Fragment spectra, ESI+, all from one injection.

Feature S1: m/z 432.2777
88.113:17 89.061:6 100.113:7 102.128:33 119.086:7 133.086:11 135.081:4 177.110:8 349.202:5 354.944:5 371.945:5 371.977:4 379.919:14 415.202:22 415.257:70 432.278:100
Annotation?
Ion formula probably C18H42NO10+. The call may need more than this one scan. Estimated probability 0.70. Retention 12.2 min.
Fragment ions: 432.278 C18H42NO10+ precursor; 415.257 C18H39O10+; 135.081 C9H11O+; 133.086 C6H13O3+; 119.086 C9H11+; 89.061 C4H9O2+

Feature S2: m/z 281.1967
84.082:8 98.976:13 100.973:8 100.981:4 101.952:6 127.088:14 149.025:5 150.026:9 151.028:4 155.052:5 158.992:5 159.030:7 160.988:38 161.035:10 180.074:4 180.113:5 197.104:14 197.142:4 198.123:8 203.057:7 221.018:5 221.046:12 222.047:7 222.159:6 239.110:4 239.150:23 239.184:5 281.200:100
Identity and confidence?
Mass differences fit C3H6 to 239.150. By mass alone: 84.082 C5H10N+. Often a marker: 84.082 (lysine or pipecolate immonium); isomers are possible. Retention 11.5 min.

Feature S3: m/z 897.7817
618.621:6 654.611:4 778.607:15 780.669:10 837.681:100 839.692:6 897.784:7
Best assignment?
Ion formula probably C53H105N2O8+. Much of the strong signal is not assigned to this ion. Retention 8.1 min.

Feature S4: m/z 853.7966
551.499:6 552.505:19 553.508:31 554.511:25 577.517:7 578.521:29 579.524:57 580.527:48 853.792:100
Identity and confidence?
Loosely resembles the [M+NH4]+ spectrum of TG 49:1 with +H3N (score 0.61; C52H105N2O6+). Retention 10.5 min.

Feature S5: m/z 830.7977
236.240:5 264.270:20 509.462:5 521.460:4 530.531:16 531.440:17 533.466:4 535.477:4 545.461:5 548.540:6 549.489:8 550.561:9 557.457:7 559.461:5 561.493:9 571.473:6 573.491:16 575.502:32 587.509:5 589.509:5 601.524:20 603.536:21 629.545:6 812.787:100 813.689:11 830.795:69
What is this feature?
C54H104NO4+; most likely C54H103NO4 as [M+H]+. No structure assigned. Estimated probability 0.73. Retention 9.9 min.
Possible structures for C54H103NO4 [M+H]+ (probability): CCCCCCCCC=CCCCCCCCC(=O)OCC(NC(=O)CCCCCCCCCCCCCCCCC)C(O)C=CCCCCCCCCCCCCC (in silico) 0.15; not listed 0.85
Fragment ions: 830.795 C54H104NO4+ precursor; 812.787 C54H102NO3+; 603.536 C39H71O4+; 575.502 C37H67O4+; 550.561 C36H72NO2+; 549.489 C35H65O4+; 548.540 C36H70NO2+; 530.531 C36H68NO+; 521.460 C33H61O4+; 264.270 C18H34N+

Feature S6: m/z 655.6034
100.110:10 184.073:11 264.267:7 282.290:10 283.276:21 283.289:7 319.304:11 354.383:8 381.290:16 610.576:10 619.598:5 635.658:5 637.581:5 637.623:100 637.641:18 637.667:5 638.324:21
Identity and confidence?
Ion formula probably C39H79N2O5+. Another ion of the same compound would help confirm this. Retention 8.4 min.

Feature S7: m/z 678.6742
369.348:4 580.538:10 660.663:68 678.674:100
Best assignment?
A weak lead: Cer 44:1;O2, C44H87NO3, [M+H]+. A better scan would help confirm this. Estimated probability 0.62. Retention 9.0 min.
Fragment ions: 678.674 C44H88NO3+ precursor; 660.663 C44H86NO2+

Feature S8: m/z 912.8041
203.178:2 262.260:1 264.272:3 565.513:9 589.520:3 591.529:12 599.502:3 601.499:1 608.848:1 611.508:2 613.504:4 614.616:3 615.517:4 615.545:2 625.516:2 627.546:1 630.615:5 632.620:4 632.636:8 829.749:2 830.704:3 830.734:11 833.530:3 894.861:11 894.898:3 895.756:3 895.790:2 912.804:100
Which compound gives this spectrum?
Ion formula probably C58H106NO6+. Retention 10.5 min.

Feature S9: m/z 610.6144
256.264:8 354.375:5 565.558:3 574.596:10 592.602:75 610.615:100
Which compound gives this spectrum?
A weak lead: Cer 39:0;O2, C39H79NO3, [M+H]+. Estimated probability 0.60. Retention 8.4 min.
Fragment ions: 610.615 C39H80NO3+ precursor; 592.602 C39H78NO2+; 574.596 C39H76NO+; 565.558 C37H73O3+; 354.375 C23H48NO+; 256.264 C16H34NO+

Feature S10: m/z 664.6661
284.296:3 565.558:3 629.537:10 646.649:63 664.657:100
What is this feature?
Ion formula probably C43H86NO3+. A better scan would help confirm this. Estimated probability 0.67. Retention 8.8 min.
Fragment ions: 664.657 C43H86NO3+ precursor; 646.649 C43H84NO2+; 565.558 C37H73O3+; 284.296 C18H38NO+

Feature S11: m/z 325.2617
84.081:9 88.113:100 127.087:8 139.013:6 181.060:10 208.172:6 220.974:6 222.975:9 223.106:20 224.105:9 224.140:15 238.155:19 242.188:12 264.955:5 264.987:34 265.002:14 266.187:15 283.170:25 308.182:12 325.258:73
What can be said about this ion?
Mass differences fit C3H9N to 266.187. By mass alone: 88.113 C5H14N+, 84.081 C5H10N+. Retention 12.0 min.

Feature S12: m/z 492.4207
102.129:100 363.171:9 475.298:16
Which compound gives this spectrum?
By mass alone: 102.129 C6H16N+. Tentative formulas, best first: C34H54NO+, score 0.17. Retention 11.0 min.

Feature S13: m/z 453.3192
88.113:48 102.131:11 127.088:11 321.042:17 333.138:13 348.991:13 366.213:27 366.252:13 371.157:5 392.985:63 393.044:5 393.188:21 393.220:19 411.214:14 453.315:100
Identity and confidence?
By mass alone: 127.088 C6H11N2O+, 88.113 C5H14N+. Retention 12.6 min.

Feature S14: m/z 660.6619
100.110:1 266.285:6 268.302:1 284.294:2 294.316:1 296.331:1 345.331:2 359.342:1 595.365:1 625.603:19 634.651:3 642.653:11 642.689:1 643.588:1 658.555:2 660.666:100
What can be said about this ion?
Ion formula probably C44H86NO2+. A better scan would help confirm this. Estimated probability 0.56. Retention 9.0 min.
Fragment ions: 660.666 C44H86NO2+ precursor; 642.653 C44H84NO+; 634.651 C42H84NO2+; 296.331 C20H42N+; 294.316 C20H40N+; 284.294 C18H38NO+; 268.302 C18H38N+; 266.285 C18H36N+

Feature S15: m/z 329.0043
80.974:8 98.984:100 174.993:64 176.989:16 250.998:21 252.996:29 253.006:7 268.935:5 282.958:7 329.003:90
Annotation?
Tentative formulas, best first: C6H11N4O8P2+, score 0.13. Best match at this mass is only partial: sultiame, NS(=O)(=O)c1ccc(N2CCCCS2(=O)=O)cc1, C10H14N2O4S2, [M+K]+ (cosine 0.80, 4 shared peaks). Retention 11.3 min.

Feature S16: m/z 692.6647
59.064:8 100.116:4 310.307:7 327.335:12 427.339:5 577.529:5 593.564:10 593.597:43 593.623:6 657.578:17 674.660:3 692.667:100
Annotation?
Likely inorganic or metal-containing ion. A better scan would help confirm this. Estimated probability 0.75. Retention 8.2 min.

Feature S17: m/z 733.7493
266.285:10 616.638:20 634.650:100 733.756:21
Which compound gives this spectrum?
Tentative formulas, best first: C48H97N2O2+, score 0.68. Under C48H97N2O2+: fragments: 634.650 C42H84NO2+, 616.638 C42H82NO+, 266.285 C18H36N+. Retention 9.0 min.

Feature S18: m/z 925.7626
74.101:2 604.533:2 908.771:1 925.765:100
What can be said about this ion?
Ion formula C57H106KO6+; adduct and structure open. Another ion of the same compound would help confirm this. Retention 10.8 min.

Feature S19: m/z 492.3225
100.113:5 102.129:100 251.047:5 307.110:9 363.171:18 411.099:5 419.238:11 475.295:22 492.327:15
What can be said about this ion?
Mass differences fit NH3 to 475.295. Tentative formulas, best first: C30H42N3O3+, score 0.63; C28H47NO4P+, score 0.20. Under C30H42N3O3+: fragment formulas: 475.295 C30H39N2O3+, 363.171 C22H23N2O3+, 307.110 C18H15N2O3+, 102.129 C6H16N+, 100.113 C6H14N+. Retention 12.9 min.

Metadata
Organism: Homo sapiens
Sample metadata: material: plasma; clinical group: scleroderma with PAH; treatment: peak exercise; method: reversed-phase LC-MS, positive mode, QTOF
Data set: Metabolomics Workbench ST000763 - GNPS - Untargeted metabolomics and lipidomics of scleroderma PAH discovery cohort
